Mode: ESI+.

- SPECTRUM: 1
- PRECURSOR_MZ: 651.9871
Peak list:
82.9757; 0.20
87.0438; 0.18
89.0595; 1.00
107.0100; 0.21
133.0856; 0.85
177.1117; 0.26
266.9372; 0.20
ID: Low-mass fragments fit 89.0595 C4H9O2+, 87.0438 C4H7O2+. Ranked ion formulas (unconfirmed): C22H17NNaO17P2+ (89% of fragment height). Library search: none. The spectrum may be mixed. Elutes at 6 s. CE 35.

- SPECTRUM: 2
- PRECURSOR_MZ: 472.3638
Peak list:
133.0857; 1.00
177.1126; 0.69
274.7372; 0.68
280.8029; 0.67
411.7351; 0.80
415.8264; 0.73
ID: Tentative composition C26H50NO6+. Some main peaks are unassigned, so the spectrum may be mixed. Elutes at 5 s. CE 35.

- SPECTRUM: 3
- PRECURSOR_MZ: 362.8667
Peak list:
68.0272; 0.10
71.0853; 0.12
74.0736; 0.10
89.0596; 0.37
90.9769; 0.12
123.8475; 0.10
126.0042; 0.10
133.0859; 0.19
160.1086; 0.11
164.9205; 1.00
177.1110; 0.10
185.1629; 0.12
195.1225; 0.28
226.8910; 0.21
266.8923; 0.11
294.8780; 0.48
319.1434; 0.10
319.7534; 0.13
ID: Reads as inorganic or metal-containing ion. Confidence 0.80. The spectrum may be mixed. Elutes at 5 s. CE 35.

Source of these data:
Species: Homo sapiens
Acquired on: Obitrap ID-X Tribrid
Clinical group: deceased body donor
Material: tibial bone
Decomposition stage: Skeletonised
Method: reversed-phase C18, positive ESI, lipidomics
Time: 834 days post-mortem
Dataset: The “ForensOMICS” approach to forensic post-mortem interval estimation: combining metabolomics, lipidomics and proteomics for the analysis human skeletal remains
